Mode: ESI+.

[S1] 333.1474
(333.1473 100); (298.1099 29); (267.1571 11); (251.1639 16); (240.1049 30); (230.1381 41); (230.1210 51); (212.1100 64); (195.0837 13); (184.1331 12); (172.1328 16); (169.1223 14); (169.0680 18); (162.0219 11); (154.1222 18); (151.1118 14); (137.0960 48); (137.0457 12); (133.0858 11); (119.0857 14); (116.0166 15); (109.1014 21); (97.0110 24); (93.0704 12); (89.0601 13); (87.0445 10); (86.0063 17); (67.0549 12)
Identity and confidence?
C14H25N2O5S+; most likely C14H24N2O5S as [M+H]+. No structure assigned. Class: Carboxylic acids and derivatives. Estimated probability 0.87. It comes off at 2.9 min.
Fragment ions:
  333.1473: C14H25N2O5S+ (precursor)
  240.1049: C12H18NO2S+ (loss of C2H7NO3)
  230.1381: C11H20NO4+ (loss of C3H5NOS)
  230.1210: C11H20NO2S+ (loss of C3H5NO3)
  212.1100: C11H18NOS+ (loss of C3H7NO4)
  195.0837: C11H15OS+ (loss of C3H10N2O4)
  184.1331: C10H18NO2+ (loss of C4H7NO3S)
  172.1328: C9H18NO2+ (loss of C5H7NO3S)
  169.1223: C10H17O2+ (loss of C4H8N2O3S)
  169.0680: C9H13OS+ (loss of C5H12N2O4)
  162.0219: C5H8NO3S+ (loss of C9H17NO2)
  154.1222: C9H16NO+ (loss of C5H9NO4S)
  151.1118: C10H15O+ (loss of C4H10N2O4S)
  137.0960: C9H13O+ (loss of C5H12N2O4S)
  133.0858: C6H13O3+
  119.0857: C9H11+
  116.0166: C4H6NOS+
  109.1014: C8H13+
  97.0110: C5H5S+
  93.0704: C7H9+
  89.0601: C4H9O2+
  87.0445: C4H7O2+
  86.0063: C3H4NS+
  67.0549: C5H7+
Structure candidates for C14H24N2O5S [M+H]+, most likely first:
  O=C(O)CCCCCCCC1NC(C(=O)NCC(=O)O)CS1 (in silico), p=0.17
  other, p=0.83

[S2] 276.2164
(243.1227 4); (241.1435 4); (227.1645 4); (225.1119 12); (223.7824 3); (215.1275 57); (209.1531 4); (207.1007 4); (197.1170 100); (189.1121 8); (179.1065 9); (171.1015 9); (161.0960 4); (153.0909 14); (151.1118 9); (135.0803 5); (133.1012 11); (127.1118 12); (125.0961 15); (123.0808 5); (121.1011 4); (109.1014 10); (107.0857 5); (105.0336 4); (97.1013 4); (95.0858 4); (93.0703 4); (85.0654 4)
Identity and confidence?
Composition C14H30NO4+; not identified further. A better scan would help confirm this. Some main peaks are unassigned, so the spectrum may be mixed. It comes off at 2.9 min.

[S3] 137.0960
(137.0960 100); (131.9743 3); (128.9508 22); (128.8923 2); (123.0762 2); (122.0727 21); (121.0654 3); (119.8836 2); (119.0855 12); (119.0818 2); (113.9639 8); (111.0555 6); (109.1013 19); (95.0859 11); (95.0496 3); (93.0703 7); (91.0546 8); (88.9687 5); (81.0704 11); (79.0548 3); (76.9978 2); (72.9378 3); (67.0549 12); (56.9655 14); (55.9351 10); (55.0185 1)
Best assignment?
C9H13O+; most likely C9H12O as [M+H]+. No structure assigned. Estimated probability 0.73. It comes off at 2.9 min.
Fragment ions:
  137.0960: C9H13O+ (precursor)
  122.0727: C8H10O+•
  121.0654: C8H9O+ (loss of CH4)
  119.0855: C9H11+ (loss of H2O)
  109.1013: C8H13+ (loss of CO)
  95.0859: C7H11+ (loss of C2H2O)
  95.0496: C6H7O+ (loss of C3H6)
  93.0703: C7H9+ (loss of C2H4O)
  91.0546: C7H7+ (loss of C2H6O)
  81.0704: C6H9+ (loss of C3H4O)
  79.0548: C6H7+ (loss of C3H6O)
  67.0549: C5H7+ (loss of C4H6O)
  55.0185: C3H3O+ (loss of C6H10)
Structure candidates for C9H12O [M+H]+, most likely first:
  Mesitol, Cc1cc(C)c(O)c(C)c1, p=0.10
  other, p=0.90

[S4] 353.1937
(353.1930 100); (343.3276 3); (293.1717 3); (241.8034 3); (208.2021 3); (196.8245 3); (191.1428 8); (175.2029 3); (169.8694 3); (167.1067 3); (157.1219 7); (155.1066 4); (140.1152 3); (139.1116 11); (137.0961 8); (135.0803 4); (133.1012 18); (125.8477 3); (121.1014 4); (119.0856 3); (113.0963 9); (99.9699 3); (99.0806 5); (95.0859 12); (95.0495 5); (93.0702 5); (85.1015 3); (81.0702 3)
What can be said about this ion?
Tentative composition C17H30NaO6+. A better scan would help confirm this. Estimated probability 0.58. It comes off at 2.9 min.
Fragment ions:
  353.1930: C17H30NaO6+ (precursor)
  293.1717: C15H26NaO4+ (loss of C2H4O2)
  191.1428: C13H19O+ (loss of C4H11NaO5)
  167.1067: C10H15O2+ (loss of C7H15NaO4)
  157.1219: C9H17O2+ (loss of C8H13NaO4)
  155.1066: C9H15O2+ (loss of C8H15NaO4)
  139.1116: C9H15O+
  137.0961: C9H13O+
  135.0803: C9H11O+
  133.1012: C10H13+
  121.1014: C9H13+
  119.0856: C9H11+
  113.0963: C7H13O+
  99.0806: C6H11O+
  95.0859: C7H11+
  95.0495: C6H7O+
  93.0702: C7H9+
  85.1015: C6H13+
  81.0702: C6H9+

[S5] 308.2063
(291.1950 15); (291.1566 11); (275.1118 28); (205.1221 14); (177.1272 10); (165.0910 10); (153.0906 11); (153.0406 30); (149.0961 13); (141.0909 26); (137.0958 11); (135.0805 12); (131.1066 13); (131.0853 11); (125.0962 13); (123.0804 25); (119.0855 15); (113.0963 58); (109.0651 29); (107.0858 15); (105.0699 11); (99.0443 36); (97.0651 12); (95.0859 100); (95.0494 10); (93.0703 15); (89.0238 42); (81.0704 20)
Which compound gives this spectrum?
C14H30NO6+; most likely C14H26O6 as [M+NH4]+. No structure assigned. Estimated probability 0.79. It comes off at 2.9 min.
Fragment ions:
  205.1221: C13H17O2+ (loss of CH13NO4)
  177.1272: C12H17O+ (loss of C2H13NO5)
  165.0910: C10H13O2+ (loss of C4H17NO4)
  153.0906: C9H13O2+ (loss of C5H17NO4)
  149.0961: C10H13O+ (loss of C4H17NO5)
  141.0909: C8H13O2+ (loss of C6H17NO4)
  137.0958: C9H13O+ (loss of C5H17NO5)
  135.0805: C9H11O+ (loss of C5H19NO5)
  131.1066: C7H15O2+ (loss of C7H15NO4)
  131.0853: C10H11+ (loss of C4H19NO6)
  125.0962: C8H13O+ (loss of C6H17NO5)
  123.0804: C8H11O+ (loss of C6H19NO5)
  119.0855: C9H11+ (loss of C5H19NO6)
  113.0963: C7H13O+ (loss of C7H17NO5)
  109.0651: C7H9O+ (loss of C7H21NO5)
  107.0858: C8H11+
  105.0699: C8H9+
  99.0443: C5H7O2+
  97.0651: C6H9O+
  95.0859: C7H11+
  95.0494: C6H7O+
  93.0703: C7H9+
  89.0238: C3H5O3+
  81.0704: C6H9+

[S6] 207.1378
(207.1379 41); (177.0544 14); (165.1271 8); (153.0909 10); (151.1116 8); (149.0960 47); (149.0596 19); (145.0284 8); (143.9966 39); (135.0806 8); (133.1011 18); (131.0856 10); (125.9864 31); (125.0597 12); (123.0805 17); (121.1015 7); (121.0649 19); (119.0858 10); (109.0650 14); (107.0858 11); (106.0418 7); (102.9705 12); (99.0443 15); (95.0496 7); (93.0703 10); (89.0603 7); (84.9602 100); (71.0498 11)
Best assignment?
Composition C13H19O2+; not identified further. Estimated probability 1.00. It comes off at 3.0 min.
Fragment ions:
  207.1379: C13H19O2+ (precursor)
  165.1271: C11H17O+ (loss of C2H2O)
  153.0909: C9H13O2+ (loss of C4H6)
  151.1116: C10H15O+ (loss of C3H4O)
  149.0960: C10H13O+ (loss of C3H6O)
  149.0596: C9H9O2+ (loss of C4H10)
  135.0806: C9H11O+ (loss of C4H8O)
  133.1011: C10H13+ (loss of C3H6O2)
  131.0856: C10H11+ (loss of C3H8O2)
  125.0597: C7H9O2+ (loss of C6H10)
  123.0805: C8H11O+ (loss of C5H8O)
  121.1015: C9H13+ (loss of C4H6O2)
  121.0649: C8H9O+ (loss of C5H10O)
  119.0858: C9H11+ (loss of C4H8O2)
  109.0650: C7H9O+ (loss of C6H10O)
  107.0858: C8H11+ (loss of C5H8O2)
  99.0443: C5H7O2+ (loss of C8H12)
  95.0496: C6H7O+ (loss of C7H12O)
  93.0703: C7H9+ (loss of C6H10O2)
  71.0498: C4H7O+ (loss of C9H12O)

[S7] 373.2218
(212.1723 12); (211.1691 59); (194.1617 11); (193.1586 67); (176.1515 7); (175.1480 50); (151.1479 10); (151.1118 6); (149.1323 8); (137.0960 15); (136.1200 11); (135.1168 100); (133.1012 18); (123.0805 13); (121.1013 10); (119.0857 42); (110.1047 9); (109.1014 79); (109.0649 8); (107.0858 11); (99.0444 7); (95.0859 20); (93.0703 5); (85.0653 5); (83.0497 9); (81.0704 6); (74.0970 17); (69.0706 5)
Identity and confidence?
C19H33O7+; most likely C19H32O7 as [M+H]+. No structure assigned. Estimated probability 0.98. It comes off at 3.0 min.
Fragment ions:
  211.1691: C13H23O2+ (loss of C6H10O5)
  193.1586: C13H21O+ (loss of C6H12O6)
  175.1480: C13H19+ (loss of C6H14O7)
  151.1479: C11H19+
  151.1118: C10H15O+
  149.1323: C11H17+
  137.0960: C9H13O+
  135.1168: C10H15+
  133.1012: C10H13+
  123.0805: C8H11O+
  121.1013: C9H13+
  119.0857: C9H11+
  109.1014: C8H13+
  109.0649: C7H9O+
  107.0858: C8H11+
  99.0444: C5H7O2+
  95.0859: C7H11+
  93.0703: C7H9+
  85.0653: C5H9O+
  83.0497: C5H7O+
  81.0704: C6H9+
  69.0706: C5H9+
Structure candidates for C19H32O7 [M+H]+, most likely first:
  CC1=CC(=O)CC(C)(C)C1CCC(C)OC1OC(CO)C(O)C(O)C1O, p=0.12
  other, p=0.88

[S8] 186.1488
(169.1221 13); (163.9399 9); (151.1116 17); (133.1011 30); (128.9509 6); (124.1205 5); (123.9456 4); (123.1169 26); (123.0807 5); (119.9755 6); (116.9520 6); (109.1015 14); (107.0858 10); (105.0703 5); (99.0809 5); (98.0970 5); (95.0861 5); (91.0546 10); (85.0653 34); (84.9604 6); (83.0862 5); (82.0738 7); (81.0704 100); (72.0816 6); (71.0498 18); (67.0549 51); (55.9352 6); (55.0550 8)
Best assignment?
C10H20NO2+; most likely C10H16O2 as [M+NH4]+. No structure assigned. Estimated probability 0.80. It comes off at 3.0 min.
Fragment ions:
  169.1221: C10H17O2+ (loss of NH3)
  151.1116: C10H15O+ (loss of H2O + NH3)
  133.1011: C10H13+ (loss of 2 H2O + NH3)
  123.1169: C9H15+ (loss of CH5NO2)
  123.0807: C8H11O+ (loss of C2H9NO)
  109.1015: C8H13+ (loss of C2H7NO2)
  107.0858: C8H11+ (loss of C2H9NO2)
  105.0703: C8H9+ (loss of C2H11NO2)
  99.0809: C6H11O+ (loss of C4H9NO)
  95.0861: C7H11+ (loss of C3H9NO2)
  91.0546: C7H7+ (loss of C3H13NO2)
  85.0653: C5H9O+ (loss of C5H11NO)
  83.0862: C6H11+ (loss of C4H9NO2)
  81.0704: C6H9+ (loss of C4H11NO2)
  71.0498: C4H7O+ (loss of C6H13NO)
  67.0549: C5H7+ (loss of C5H13NO2)
  55.0550: C4H7+ (loss of C6H13NO2)

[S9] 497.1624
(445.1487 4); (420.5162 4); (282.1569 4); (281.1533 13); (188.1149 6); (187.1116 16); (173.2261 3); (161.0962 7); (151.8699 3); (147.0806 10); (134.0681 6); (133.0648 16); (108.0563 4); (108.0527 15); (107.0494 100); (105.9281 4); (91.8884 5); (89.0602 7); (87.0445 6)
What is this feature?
C21H30NaO12+; most likely C21H30O12 as [M+Na]+. No structure assigned. A better scan would help confirm this. Estimated probability 0.92. It comes off at 3.0 min.
Fragment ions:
  281.1533: C19H21O2+
  187.1116: C13H15O+
  161.0962: C11H13O+
  147.0806: C10H11O+
  133.0648: C9H9O+
  107.0494: C7H7O+
  89.0602: C4H9O2+
  87.0445: C4H7O2+

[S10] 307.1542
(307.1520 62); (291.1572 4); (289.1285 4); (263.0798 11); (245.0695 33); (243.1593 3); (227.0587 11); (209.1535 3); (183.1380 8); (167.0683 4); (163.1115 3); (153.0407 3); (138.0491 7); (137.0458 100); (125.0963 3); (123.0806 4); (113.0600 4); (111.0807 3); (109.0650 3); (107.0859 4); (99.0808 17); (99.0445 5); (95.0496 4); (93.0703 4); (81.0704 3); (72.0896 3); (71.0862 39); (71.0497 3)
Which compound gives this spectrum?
Fragments with one fitting formula: 137.0458 C5H5N4O+, 99.0808 C6H11O+, 99.0445 C5H7O2+. Formula: undetermined. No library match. It comes off at 3.1 min.

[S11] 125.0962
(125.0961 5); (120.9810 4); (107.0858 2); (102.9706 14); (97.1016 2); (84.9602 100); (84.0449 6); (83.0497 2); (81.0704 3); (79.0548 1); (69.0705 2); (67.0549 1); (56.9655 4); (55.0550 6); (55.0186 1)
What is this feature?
C8H13O+; most likely C8H12O as [M+H]+. No structure assigned. Some main peaks are unassigned, so the spectrum may be mixed. It comes off at 3.1 min.

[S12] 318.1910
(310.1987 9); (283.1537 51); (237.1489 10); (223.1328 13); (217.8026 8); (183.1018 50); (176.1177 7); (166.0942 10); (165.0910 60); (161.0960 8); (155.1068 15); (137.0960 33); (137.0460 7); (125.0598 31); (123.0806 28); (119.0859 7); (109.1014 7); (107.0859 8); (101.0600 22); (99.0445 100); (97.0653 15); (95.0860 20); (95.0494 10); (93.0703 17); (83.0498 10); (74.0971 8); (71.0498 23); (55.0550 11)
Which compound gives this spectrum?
C15H28NO6+; most likely C15H24O6 as [M+NH4]+. No structure assigned. Estimated probability 0.87. It comes off at 3.1 min.
Fragment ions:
  283.1537: C15H23O5+ (loss of H2O + NH3)
  237.1489: C14H21O3+ (loss of CH7NO3)
  223.1328: C13H19O3+ (loss of C2H9NO3)
  183.1018: C10H15O3+ (loss of C5H13NO3)
  165.0910: C10H13O2+ (loss of C5H15NO4)
  161.0960: C11H13O+ (loss of C4H15NO5)
  155.1068: C9H15O2+ (loss of C6H13NO4)
  137.0960: C9H13O+ (loss of C6H15NO5)
  125.0598: C7H9O2+ (loss of C8H19NO4)
  123.0806: C8H11O+ (loss of C7H17NO5)
  119.0859: C9H11+ (loss of C6H17NO6)
  109.1014: C8H13+
  107.0859: C8H11+
  101.0600: C5H9O2+
  99.0445: C5H7O2+
  97.0653: C6H9O+
  95.0860: C7H11+
  95.0494: C6H7O+
  93.0703: C7H9+
  83.0498: C5H7O+
  71.0498: C4H7O+
  55.0550: C4H7+

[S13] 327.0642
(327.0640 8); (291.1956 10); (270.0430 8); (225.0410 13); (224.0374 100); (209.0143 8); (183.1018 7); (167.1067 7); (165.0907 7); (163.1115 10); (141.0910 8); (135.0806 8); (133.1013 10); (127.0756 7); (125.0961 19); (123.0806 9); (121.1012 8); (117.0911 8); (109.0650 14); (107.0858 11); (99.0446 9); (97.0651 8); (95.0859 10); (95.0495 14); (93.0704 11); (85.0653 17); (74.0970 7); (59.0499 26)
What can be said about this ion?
C13H15N2O6S+; most likely C13H14N2O6S as [M+H]+. No structure assigned. A better scan would help confirm this. Estimated probability 0.89. It comes off at 3.1 min.
Fragment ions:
  327.0640: C13H15N2O6S+ (precursor)
  270.0430: C11H12NO5S+ (loss of C2H3NO)
  224.0374: C10H10NO3S+ (loss of C3H5NO3)
  183.1018: C10H15O3+ (loss of C3N2O3S)
  167.1067: C10H15O2+ (loss of C3N2O4S)
  165.0907: C10H13O2+ (loss of C3H2N2O4S)
  163.1115: C11H15O+ (loss of C2N2O5S)
  135.0806: C9H11O+ (loss of C4H4N2O5S)
  133.1013: C10H13+ (loss of C3H2N2O6S)
  127.0756: C7H11O2+ (loss of C6H4N2O4S)
  123.0806: C8H11O+
  121.1012: C9H13+
  109.0650: C7H9O+
  107.0858: C8H11+
  99.0446: C5H7O2+
  97.0651: C6H9O+
  95.0859: C7H11+
  95.0495: C6H7O+
  93.0704: C7H9+
  85.0653: C5H9O+
  59.0499: C3H7O+

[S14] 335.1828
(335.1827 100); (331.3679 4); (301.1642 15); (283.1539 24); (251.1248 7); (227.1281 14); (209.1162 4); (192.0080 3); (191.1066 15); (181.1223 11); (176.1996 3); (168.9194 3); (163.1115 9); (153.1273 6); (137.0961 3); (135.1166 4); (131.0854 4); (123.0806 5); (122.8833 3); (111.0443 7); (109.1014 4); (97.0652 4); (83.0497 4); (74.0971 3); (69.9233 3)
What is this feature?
C17H28NaO5+; most likely C17H28O5 as [M+Na]+. No structure assigned. A better scan would help confirm this. Estimated probability 0.71. It comes off at 3.1 min.
Fragment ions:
  335.1827: C17H28NaO5+ (precursor)
  283.1539: C15H23O5+ (loss of C2H5Na)
  251.1248: C12H20NaO4+ (loss of C5H8O)
  227.1281: C12H19O4+ (loss of C5H9NaO)
  191.1066: C12H15O2+ (loss of C5H13NaO3)
  181.1223: C11H17O2+ (loss of C6H11NaO3)
  163.1115: C11H15O+ (loss of C6H13NaO4)
  153.1273: C10H17O+ (loss of C7H11NaO4)
  137.0961: C9H13O+ (loss of C8H15NaO4)
  135.1166: C10H15+
  131.0854: C10H11+
  123.0806: C8H11O+
  111.0443: C6H7O2+
  109.1014: C8H13+
  97.0652: C6H9O+
  83.0497: C5H7O+
Structure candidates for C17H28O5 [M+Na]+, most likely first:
  Arteether, CCOC1OC2OC3(C)CCC4C(C)CCC(C1C)C24OO3, p=0.24
  other, p=0.76

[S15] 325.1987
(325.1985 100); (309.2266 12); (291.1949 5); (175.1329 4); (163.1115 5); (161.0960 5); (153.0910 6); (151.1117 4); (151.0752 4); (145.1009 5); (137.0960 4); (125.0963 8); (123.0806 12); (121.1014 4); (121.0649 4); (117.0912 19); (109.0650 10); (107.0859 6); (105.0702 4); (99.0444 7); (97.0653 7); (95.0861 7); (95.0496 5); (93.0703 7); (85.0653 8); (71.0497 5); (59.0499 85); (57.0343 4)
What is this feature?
Tentative composition C16H30NaO5+. This ion alone may not settle the call. Estimated probability 0.64. It comes off at 3.1 min.
Fragment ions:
  325.1985: C16H30NaO5+ (precursor)
  175.1329: C9H19O3+ (loss of C7H11NaO2)
  163.1115: C11H15O+ (loss of C5H15NaO4)
  161.0960: C11H13O+ (loss of C5H17NaO4)
  153.0910: C9H13O2+ (loss of C7H17NaO3)
  151.1117: C10H15O+ (loss of C6H15NaO4)
  151.0752: C9H11O2+ (loss of C7H19NaO3)
  145.1009: C11H13+ (loss of C5H17NaO5)
  137.0960: C9H13O+ (loss of C7H17NaO4)
  125.0963: C8H13O+
  123.0806: C8H11O+
  121.1014: C9H13+
  121.0649: C8H9O+
  117.0912: C6H13O2+
  109.0650: C7H9O+
  107.0859: C8H11+
  105.0702: C8H9+
  99.0444: C5H7O2+
  97.0653: C6H9O+
  95.0861: C7H11+
  95.0496: C6H7O+
  93.0703: C7H9+
  85.0653: C5H9O+
  71.0497: C4H7O+
  59.0499: C3H7O+
  57.0343: C3H5O+

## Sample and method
Species: Homo sapiens
Instrument: Q Exactive
Study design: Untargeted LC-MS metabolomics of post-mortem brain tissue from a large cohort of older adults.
Sample metadata: material: brain tissue
Study: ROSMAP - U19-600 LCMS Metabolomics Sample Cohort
